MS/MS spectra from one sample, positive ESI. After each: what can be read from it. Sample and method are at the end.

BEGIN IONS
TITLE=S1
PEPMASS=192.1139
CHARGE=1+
58.0657 12 C3H8N+
59.0609 11 C2H7N2+
109.0764 15 C6H9N2+ (loss of C4H5NO)
134.0718 12 C7H8N3+ (loss of C3H6O)
135.0446 40
135.0921 14 C8H11N2+ (loss of C2H3NO)
150.1030 36 C8H12N3+ (loss of C2H2O)
151.0870 27 C8H11N2O+ (loss of C2H3N)
151.0983 32
152.0822 38 C7H10N3O+ (loss of C3H4)
152.1186 17
175.0871 19 C10H11N2O+ (loss of NH3)
176.0825 24 C9H10N3O+ (loss of CH4)
192.1138 100 C10H14N3O+ precursor
END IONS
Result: Best ion formula, uncertain: C10H14N3O+. A better scan would help confirm this. Retention 6.4 min.

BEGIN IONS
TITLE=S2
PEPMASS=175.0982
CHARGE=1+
88.0217 12
130.0326 8
133.0766 7 C8H9N2+ (loss of CH2N2)
134.0718 26 C7H8N3+ (loss of C2H3N)
135.0561 8
135.0672 9 C6H7N4+ (loss of C3H4)
135.0922 18 C8H11N2+ (loss of CN2)
136.0876 15 C7H10N3+ (loss of C2HN)
136.1001 10
148.0874 14 C8H10N3+ (loss of HCN)
158.0715 20 C9H8N3+ (loss of NH3)
159.0667 11 C8H7N4+ (loss of CH4)
159.0918 7
175.0984 100 C9H11N4+ precursor
END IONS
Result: Best ion formula, uncertain: C9H11N4+. Retention 6.5 min.

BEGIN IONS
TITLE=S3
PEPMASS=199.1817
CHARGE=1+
60.0449 4 C2H6NO+
72.0447 6 C3H6NO+
74.0968 82 C4H12N+
83.0857 6 C6H11+
90.9768 100
100.0758 28 C5H10NO+ (loss of C6H13N)
102.0915 3
107.0496 11 C7H7O+ (loss of C4H16N2)
117.9598 6
158.0714 5
158.1542 26 C9H20NO+ (loss of C2H3N)
159.1576 3
161.0950 3
199.1814 27 C11H23N2O+ precursor
END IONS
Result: Best ion formula, uncertain: C11H23N2O+. Retention 6.5 min.
Possible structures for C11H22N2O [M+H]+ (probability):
3-cyclohexyl-1,1-diethylurea, CCN(CC)C(=O)NC1CCCCC1 (0.49)
not listed (0.51)

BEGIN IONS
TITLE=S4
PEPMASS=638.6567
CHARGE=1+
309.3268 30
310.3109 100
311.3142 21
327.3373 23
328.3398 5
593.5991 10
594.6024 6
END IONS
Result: Formula candidates: C40H84N3O2+ 0.11. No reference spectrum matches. Retention 6.6 min.

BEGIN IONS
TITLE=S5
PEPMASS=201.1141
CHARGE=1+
74.0967 7
90.9767 9
100.0758 7
107.0492 5
120.0559 10 C6H6N3+ (loss of C5H7N)
124.0874 15 C6H10N3+ (loss of C5H3N)
160.0871 20 C9H10N3+ (loss of C2H3N)
161.0716 9
161.0823 26 C8H9N4+ (loss of C3H4)
161.0953 9 C9H11N3+•
161.1074 7 C10H13N2+ (loss of CN2)
162.1030 11 C9H12N3+ (loss of C2HN)
175.0983 6 C9H11N4+ (loss of C2H2)
201.1142 100 C11H13N4+ precursor
END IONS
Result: Best ion formula, uncertain: C11H13N4+. A better scan would help confirm this. Retention 6.6 min.

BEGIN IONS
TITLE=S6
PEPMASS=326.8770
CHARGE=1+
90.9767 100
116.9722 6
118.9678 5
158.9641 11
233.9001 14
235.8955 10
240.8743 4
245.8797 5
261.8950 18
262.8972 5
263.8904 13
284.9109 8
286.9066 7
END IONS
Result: Reads as inorganic or metal-containing ion. Retention 6.7 min.

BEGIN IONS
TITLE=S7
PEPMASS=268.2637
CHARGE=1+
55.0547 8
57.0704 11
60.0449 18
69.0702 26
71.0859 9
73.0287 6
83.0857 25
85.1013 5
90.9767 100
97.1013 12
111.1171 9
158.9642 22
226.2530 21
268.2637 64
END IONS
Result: Best ion formula, uncertain: C17H34NO+. Retention 6.7 min.

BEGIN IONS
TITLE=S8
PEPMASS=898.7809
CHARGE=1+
57.0704 20 C4H9+
67.0546 68 C5H7+
69.0702 39 C5H9+
79.0545 21 C6H7+
81.0701 100 C6H9+
83.0857 37 C6H11+
93.0700 35 C7H9+
95.0856 92 C7H11+
97.1014 32 C7H13+
107.0858 25 C8H11+
109.1015 49 C8H13+
121.1016 43 C9H13+
135.1172 27 C10H15+
601.5194 35 C39H69O4+
END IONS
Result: Best ion formula, uncertain: C57H104NO6+. Retention 6.7 min.

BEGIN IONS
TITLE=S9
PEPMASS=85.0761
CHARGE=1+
53.0027 4
56.0500 33 C3H6N+ (loss of CH3N)
57.0535 3
57.0705 4
58.0657 48 C3H8N+ (loss of HCN)
59.0609 56 C2H7N2+ (loss of C2H2)
60.0449 13
67.0546 4
68.0499 51 C4H6N+ (loss of NH3)
69.0338 5
69.0702 12
70.0655 23
71.0733 89
85.0762 100 C4H9N2+ precursor
END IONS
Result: The ion is C4H9N2+. Retention 6.9 min.

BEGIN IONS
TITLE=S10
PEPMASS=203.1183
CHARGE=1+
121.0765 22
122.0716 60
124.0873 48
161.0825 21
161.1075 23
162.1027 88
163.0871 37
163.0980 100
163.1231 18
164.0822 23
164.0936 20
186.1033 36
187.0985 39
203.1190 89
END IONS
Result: Best ion formula, uncertain: C12H15N2O+. The call may need more than this one scan. Retention 6.9 min.

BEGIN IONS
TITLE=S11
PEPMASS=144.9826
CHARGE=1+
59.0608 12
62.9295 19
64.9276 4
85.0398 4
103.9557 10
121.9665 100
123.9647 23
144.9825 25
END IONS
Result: Reads as inorganic or metal-containing ion. Retention 7.0 min.

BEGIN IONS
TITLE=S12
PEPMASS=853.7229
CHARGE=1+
55.0548 34 C4H7+
57.0704 55 C4H9+
67.0546 70 C5H7+
69.0703 44 C5H9+
71.0859 38 C5H11+
81.0701 80 C6H9+
83.0858 45 C6H11+
85.1014 27 C6H13+
95.0857 100 C7H11+
97.1014 29 C7H13+
109.1014 48 C8H13+
121.1016 48 C9H13+
135.1173 33 C10H15+
184.0738 25 C9H12O4+•
END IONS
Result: Ion C53H98NaO6+, likely [M+Na]+ of C53H98O6; structure open. Class: Glycerolipids. Retention 7.1 min.

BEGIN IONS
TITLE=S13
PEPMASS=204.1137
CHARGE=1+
116.0531 13
122.0716 28 C6H8N3+ (loss of C5H6O)
124.0874 14 C6H10N3+ (loss of C5H4O)
146.0717 12 C8H8N3+ (loss of C3H6O)
162.1028 24 C9H12N3+ (loss of C2H2O)
163.0872 15 C9H11N2O+ (loss of C2H3N)
163.0980 52
163.1232 12
164.0825 20 C8H10N3O+ (loss of C3H4)
164.0935 21
164.1186 25
187.0988 19
188.0829 13 C10H10N3O+ (loss of CH4)
204.1138 100 C11H14N3O+ precursor
END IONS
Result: Best ion formula, uncertain: C11H14N3O+. The call may need more than this one scan. Retention 7.1 min.

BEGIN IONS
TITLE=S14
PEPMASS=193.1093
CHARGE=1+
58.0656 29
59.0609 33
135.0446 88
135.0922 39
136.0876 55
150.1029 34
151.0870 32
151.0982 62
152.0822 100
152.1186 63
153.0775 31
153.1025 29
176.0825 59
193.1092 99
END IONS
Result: Mass differences fit NH3 to 176.0825, C2H2O to 151.0982, HNCO to 150.1029. Low-mass fragments fit 151.0870 C8H11N2O+, 150.1029 C8H12N3+, 135.0922 C8H11N2+, 59.0609 C2H7N2+, 58.0656 C3H8N+. No formula scored well. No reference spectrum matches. Retention 7.2 min.

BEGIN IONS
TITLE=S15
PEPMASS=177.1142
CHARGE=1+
88.0217 9
109.0763 8 C6H9N2+ (loss of C3H4N2)
119.0496 10
135.0922 10 C8H11N2+ (loss of CH2N2)
136.0876 32 C7H10N3+ (loss of C2H3N)
137.0464 12
137.0716 12
137.0828 10 C6H9N4+ (loss of C3H4)
137.1080 16 C8H13N2+ (loss of CN2)
150.1031 10 C8H12N3+ (loss of HCN)
160.0871 8 C9H10N3+ (loss of NH3)
161.0711 11
161.1075 10
177.1140 100 C9H13N4+ precursor
END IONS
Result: Best ion formula, uncertain: C9H13N4+. A better scan would help confirm this. Retention 7.2 min.

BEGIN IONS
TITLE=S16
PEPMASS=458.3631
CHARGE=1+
81.0701 18 C6H9+
83.0858 9 C6H11+
93.0701 9 C7H9+
95.0857 22 C7H11+
107.0858 9 C8H11+
109.1016 13 C8H13+
121.1017 9 C9H13+
131.0861 10 C10H11+
145.1016 9 C11H13+
148.9978 24
159.1171 9 C12H15+
311.2586 9 C19H35O3+
442.3686 12
458.3635 100 C29H48NO3+ precursor
END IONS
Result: The ion is C29H48NO3+. Retention 7.3 min.

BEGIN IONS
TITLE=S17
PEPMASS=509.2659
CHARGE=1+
67.0546 11 C5H7+
81.0701 10 C6H9+
93.0700 9 C7H9+
95.0856 9 C7H11+
119.0858 8 C9H11+
148.9977 73 C2H7NaO4P+
155.0106 10
183.0423 15
223.0343 7 C5H13NaO6P+
254.2484 16
282.2795 10
383.2556 10
401.2671 12 C23H38NaO4+
509.2657 100 C25H43NaO7P+ precursor
END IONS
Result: Ion C25H43NaO7P+, likely [M+Na]+ of C25H43O7P; structure open. Retention 7.3 min.
Possible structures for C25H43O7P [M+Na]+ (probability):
CCCCCC=CCC=CCC=CCC=CCCCC(=O)OCC(O)COP(=O)(O)OCC (in silico) (0.16)
not listed (0.84)

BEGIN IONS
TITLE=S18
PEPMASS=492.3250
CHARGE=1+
57.0704 16 C4H9+
98.9843 4
155.0105 6
183.0424 4
251.0470 53 C12H12O4P+
252.0510 6
307.1096 62 C16H20O4P+
308.1133 15
363.1723 100 C20H28O4P+
364.1756 23
419.2350 43 C24H36O4P+ (loss of C4H11N)
420.2380 13
475.2977 11 C28H44O4P+ (loss of NH3)
476.3009 4
END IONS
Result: Tentatively bis(2,4-ditert-butylphenyl) hydrogen phosphate, CC(C)(C)c1ccc(OP(=O)(O)Oc2ccc(C(C)(C)C)cc2C(C)(C)C)c(C(C)(C)C)c1 or a related isomer (C28H43O4P, [M+NH4]+). Class: Organic phosphoric acids and derivatives. Retention 7.3 min.
Possible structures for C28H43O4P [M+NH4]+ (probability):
bis(2,4-ditert-butylphenyl) hydrogen phosphate, CC(C)(C)c1ccc(OP(=O)(O)Oc2ccc(C(C)(C)C)cc2C(C)(C)C)c(C(C)(C)C)c1 (0.38)
bis(2,6-ditert-butylphenyl) hydrogen phosphate, CC(C)(C)c1cccc(C(C)(C)C)c1OP(=O)(O)Oc1c(C(C)(C)C)cccc1C(C)(C)C (0.04)
bis(3,5-ditert-butylphenyl) hydrogen phosphate, CC(C)(C)c1cc(OP(=O)(O)Oc2cc(C(C)(C)C)cc(C(C)(C)C)c2)cc(C(C)(C)C)c1 (0.03)
not listed (0.55)

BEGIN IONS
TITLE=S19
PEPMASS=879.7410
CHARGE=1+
55.0548 29 C4H7+
57.0704 44 C4H9+
67.0546 62 C5H7+
69.0703 68 C5H9+
71.0859 34 C5H11+
81.0701 100 C6H9+
83.0857 51 C6H11+
93.0701 29 C7H9+
95.0856 93 C7H11+
97.1013 37 C7H13+
109.1015 52 C8H13+
121.1015 33 C9H13+
123.1173 23 C9H15+
135.1173 27 C10H15+
END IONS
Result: Ion C55H100NaO6+, likely [M+Na]+ of C55H100O6; structure open. Class: Glycerolipids. Retention 7.3 min.

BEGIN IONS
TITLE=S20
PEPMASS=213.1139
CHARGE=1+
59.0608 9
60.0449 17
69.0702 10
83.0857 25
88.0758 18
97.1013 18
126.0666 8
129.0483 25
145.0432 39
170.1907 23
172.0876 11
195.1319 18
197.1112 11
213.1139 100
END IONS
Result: Best ion formula, uncertain: C11H17O4+. The call may need more than this one scan. Retention 7.5 min.

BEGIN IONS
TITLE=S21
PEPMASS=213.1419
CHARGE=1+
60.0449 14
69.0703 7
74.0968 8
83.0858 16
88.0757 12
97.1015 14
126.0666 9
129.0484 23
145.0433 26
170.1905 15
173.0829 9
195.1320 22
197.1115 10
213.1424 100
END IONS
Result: Mass differences fit H2O to 195.1320. Low-mass fragments fit 97.1015 C7H13+, 83.0858 C6H11+, 74.0968 C4H12N+, 69.0703 C5H9+. No formula scored well. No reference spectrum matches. Retention 7.5 min.

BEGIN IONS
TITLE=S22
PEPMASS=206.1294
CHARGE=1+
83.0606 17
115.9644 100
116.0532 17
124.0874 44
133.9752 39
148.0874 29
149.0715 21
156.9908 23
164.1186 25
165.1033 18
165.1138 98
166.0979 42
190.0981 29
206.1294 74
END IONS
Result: Best ion formula, uncertain: C11H16N3O+. The call may need more than this one scan. Retention 7.5 min.

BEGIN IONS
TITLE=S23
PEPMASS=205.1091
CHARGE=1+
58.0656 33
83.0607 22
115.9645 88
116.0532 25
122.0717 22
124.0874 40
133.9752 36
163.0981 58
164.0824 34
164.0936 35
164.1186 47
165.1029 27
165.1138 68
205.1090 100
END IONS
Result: Mass differences fit C2H2O to 163.0981. Low-mass fragments fit 83.0607 C4H7N2+, 58.0656 C3H8N+. No formula scored well. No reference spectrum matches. Retention 7.5 min.

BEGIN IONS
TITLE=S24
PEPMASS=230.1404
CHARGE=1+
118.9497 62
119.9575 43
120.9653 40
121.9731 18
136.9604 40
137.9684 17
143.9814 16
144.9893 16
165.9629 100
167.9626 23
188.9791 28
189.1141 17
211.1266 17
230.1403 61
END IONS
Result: Best ion formula, uncertain: C12H16N5+. Another ion of the same compound would help confirm this. Some main peaks are unassigned, so the spectrum may be mixed. Retention 7.6 min.

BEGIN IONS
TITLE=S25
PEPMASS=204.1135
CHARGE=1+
58.0657 10 C3H8N+
122.0717 19 C6H8N3+ (loss of C5H6O)
123.0922 10 C7H11N2+ (loss of C4H3NO)
124.0874 13 C6H10N3+ (loss of C5H4O)
162.1027 19 C9H12N3+ (loss of C2H2O)
163.0874 13 C9H11N2O+ (loss of C2H3N)
163.0980 42
163.1231 12
164.0826 19 C8H10N3O+ (loss of C3H4)
164.0938 18
164.1185 18
187.0984 19
188.0825 16 C10H10N3O+ (loss of CH4)
204.1138 100 C11H14N3O+ precursor
END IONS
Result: Best ion formula, uncertain: C11H14N3O+. The call may need more than this one scan. Retention 7.6 min.

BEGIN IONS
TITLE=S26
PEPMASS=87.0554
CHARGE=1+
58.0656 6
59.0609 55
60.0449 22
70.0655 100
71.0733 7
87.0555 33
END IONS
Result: Ion C3H7N2O+, likely [M+H]+ of C3H6N2O; structure open. Retention 7.6 min.

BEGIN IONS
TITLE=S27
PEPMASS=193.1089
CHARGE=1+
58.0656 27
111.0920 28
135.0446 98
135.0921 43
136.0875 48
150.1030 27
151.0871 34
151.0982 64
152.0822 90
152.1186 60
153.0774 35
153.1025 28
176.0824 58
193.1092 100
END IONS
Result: Mass differences fit NH3 to 176.0824, C2H2O to 151.0982, HNCO to 150.1030. Low-mass fragments fit 152.0822 C7H10N3O+, 151.0871 C8H11N2O+, 135.0921 C8H11N2+, 111.0920 C6H11N2+, 58.0656 C3H8N+. No formula scored well. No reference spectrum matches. Retention 7.6 min.

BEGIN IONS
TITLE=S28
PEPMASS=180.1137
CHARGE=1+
59.0609 14 C2H7N2+
97.0762 18 C5H9N2+ (loss of C4H5NO)
116.9722 49
121.0764 17 C7H9N2+ (loss of C2H5NO)
138.1032 40 C7H12N3+ (loss of C2H2O)
139.0872 21 C7H11N2O+ (loss of C2H3N)
139.0984 23
139.1235 11
139.9884 36
140.0686 9
140.0824 13 C6H10N3O+ (loss of C3H4)
162.1027 10 C9H12N3+ (loss of H2O)
163.0868 9 C9H11N2O+ (loss of NH3)
180.1137 100 C9H14N3O+ precursor
END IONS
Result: Best ion formula, uncertain: C9H14N3O+. A better scan would help confirm this. Retention 7.7 min.

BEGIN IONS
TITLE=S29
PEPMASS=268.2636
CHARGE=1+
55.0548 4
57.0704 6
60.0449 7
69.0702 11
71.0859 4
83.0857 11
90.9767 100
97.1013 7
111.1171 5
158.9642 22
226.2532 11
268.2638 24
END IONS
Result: Best ion formula, uncertain: C17H34NO+. Some main peaks are unassigned, so the spectrum may be mixed. Retention 7.7 min.

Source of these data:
Sample origin: Mus musculus
Mass spectrometer: Q Exactive
Study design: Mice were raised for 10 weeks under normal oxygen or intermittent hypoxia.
Material: aorta
Project: 2017 Mouse intermittent hypoxia (IH) - Aorta & pulmonary artery
Tags: intermittent hypoxia, Pulmonary Artery, Aorta
